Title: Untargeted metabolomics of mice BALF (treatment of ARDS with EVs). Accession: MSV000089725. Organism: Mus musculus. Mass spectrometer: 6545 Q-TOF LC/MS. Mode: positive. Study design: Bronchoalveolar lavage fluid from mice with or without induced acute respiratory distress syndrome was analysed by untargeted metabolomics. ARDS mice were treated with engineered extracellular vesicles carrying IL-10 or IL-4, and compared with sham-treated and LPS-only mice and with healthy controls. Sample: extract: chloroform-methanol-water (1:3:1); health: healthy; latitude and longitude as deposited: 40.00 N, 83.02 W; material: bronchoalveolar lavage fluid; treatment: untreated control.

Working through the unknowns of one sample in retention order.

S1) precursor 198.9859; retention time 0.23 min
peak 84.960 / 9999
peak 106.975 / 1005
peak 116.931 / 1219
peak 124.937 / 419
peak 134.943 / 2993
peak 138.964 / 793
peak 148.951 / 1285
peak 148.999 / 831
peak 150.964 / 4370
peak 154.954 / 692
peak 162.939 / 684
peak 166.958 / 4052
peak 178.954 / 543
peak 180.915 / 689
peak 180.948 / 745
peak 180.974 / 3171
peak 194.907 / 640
Likely inorganic or metal-containing ion.

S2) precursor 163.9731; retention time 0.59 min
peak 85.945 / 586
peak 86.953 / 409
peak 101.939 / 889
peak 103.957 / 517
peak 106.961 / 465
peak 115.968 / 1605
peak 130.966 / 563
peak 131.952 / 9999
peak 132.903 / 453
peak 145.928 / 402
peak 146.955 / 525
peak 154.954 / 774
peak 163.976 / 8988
Likely inorganic or metal-containing ion.

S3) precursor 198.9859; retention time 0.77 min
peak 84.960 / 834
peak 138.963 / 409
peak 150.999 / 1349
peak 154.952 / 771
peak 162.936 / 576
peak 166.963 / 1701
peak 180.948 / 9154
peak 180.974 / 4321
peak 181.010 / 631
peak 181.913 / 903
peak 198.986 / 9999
Likely inorganic or metal-containing ion.

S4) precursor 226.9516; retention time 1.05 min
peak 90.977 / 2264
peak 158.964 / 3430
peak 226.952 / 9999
Likely inorganic or metal-containing ion.

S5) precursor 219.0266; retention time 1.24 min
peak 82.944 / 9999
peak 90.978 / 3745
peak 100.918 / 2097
Likely inorganic or metal-containing ion.

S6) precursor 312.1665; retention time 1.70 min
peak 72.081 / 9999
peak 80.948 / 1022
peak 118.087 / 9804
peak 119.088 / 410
Ranked ion formulas (unconfirmed): C12H26NO8+ (69% of fragment height).

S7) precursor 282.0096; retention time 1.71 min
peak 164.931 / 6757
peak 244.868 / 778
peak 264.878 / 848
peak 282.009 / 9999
Likely inorganic or metal-containing ion.

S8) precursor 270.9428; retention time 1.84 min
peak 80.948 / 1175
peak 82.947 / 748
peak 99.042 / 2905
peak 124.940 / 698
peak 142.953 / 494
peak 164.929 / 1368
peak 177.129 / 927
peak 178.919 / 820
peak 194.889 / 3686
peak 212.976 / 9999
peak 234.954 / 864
Likely inorganic or metal-containing ion.

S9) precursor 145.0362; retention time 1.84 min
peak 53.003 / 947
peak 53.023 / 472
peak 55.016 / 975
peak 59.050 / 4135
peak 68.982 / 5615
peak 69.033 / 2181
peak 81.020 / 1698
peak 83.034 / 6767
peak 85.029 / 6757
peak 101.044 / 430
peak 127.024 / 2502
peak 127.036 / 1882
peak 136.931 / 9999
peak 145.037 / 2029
Neutral losses: CH2O2 + H2O to 81.020.

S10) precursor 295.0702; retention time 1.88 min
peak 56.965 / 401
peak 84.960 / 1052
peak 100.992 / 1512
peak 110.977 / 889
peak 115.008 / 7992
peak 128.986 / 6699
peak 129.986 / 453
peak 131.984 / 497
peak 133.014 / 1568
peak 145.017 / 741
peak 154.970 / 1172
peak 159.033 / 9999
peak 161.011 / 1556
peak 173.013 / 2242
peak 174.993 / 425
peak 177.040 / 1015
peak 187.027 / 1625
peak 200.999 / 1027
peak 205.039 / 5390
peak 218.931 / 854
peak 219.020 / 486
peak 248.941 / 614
Likely calcium adduct ion: CaC9H19O8+.

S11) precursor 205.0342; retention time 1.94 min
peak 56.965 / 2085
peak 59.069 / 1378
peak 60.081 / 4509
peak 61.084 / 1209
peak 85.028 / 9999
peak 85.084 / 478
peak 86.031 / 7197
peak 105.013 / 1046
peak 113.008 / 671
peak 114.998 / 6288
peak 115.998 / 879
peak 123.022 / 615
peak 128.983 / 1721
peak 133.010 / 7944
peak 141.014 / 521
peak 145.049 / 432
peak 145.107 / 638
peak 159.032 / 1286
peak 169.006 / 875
No confident match or formula.

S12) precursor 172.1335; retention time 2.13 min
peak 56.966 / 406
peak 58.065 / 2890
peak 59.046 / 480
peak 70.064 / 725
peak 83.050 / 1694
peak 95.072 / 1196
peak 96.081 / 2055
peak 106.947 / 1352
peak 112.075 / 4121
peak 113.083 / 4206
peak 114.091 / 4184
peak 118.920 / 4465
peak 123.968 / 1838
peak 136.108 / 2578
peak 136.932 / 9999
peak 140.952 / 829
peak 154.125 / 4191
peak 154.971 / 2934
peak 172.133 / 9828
Ion C9H18NO2+, likely [M+H]+ of C9H17NO2; structure open.

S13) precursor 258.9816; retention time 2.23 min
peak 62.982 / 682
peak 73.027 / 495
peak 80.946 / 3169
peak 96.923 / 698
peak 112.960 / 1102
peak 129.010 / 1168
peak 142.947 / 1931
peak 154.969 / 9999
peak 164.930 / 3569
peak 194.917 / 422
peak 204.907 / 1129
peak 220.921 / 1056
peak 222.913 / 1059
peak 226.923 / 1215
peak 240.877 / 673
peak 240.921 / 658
Likely inorganic or metal-containing ion.

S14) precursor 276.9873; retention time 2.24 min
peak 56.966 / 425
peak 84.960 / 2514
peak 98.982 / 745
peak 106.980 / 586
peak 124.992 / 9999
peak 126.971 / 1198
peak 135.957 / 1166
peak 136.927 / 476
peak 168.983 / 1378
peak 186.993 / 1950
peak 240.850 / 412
Likely inorganic or metal-containing ion.

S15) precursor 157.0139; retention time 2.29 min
peak 55.018 / 1037 C3H3O+
peak 56.964 / 857
peak 68.997 / 9999 C3HO2+ (loss of C3H4O3)
peak 111.008 / 8769 C5H3O3+ (loss of CH2O2)
peak 138.959 / 407
peak 139.002 / 2004
Ion C6H5O5+, likely [M+H]+ of C6H4O5; structure open.
Candidates, with the chance of each: 2-hydroxy-6-oxopyran-4-carboxylic acid, O=C(O)c1cc(O)oc(=O)c1 as [M+H]+ 0.10 | Citric acid, O=C(O)CC(O)(CC(=O)O)C(=O)O as [M+H-2H2O]+ 0.08 | 4-hydroxy-6-oxopyran-3-carboxylic acid, O=C(O)c1coc(=O)cc1O as [M+H]+ 0.07 | something else 0.75

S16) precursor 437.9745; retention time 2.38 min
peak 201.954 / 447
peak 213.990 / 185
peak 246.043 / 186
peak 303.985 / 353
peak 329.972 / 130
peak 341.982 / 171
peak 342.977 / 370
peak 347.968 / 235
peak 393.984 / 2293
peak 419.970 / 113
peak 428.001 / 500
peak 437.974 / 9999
Likely inorganic or metal-containing ion.

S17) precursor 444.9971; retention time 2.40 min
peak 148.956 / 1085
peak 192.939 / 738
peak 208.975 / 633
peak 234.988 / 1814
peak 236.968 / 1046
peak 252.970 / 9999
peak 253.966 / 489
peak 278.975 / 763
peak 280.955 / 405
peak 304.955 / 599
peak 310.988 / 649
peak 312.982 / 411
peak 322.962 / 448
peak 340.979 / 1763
Likely inorganic or metal-containing ion.

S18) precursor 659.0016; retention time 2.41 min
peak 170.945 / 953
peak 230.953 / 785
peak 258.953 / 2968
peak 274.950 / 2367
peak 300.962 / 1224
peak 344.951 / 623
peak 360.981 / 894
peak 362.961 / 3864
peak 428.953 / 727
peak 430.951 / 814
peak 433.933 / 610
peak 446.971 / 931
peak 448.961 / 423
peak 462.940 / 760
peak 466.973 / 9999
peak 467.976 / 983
Likely inorganic or metal-containing ion.

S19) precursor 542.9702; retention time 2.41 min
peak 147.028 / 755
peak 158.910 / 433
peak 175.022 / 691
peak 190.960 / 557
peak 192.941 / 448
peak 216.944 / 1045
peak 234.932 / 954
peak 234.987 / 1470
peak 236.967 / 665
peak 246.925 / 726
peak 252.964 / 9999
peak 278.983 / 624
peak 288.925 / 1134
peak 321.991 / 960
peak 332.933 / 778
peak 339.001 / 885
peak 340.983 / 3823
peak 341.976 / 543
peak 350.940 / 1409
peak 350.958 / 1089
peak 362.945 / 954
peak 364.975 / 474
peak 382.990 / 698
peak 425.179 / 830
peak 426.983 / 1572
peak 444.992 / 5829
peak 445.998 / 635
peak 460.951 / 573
Likely inorganic or metal-containing ion.
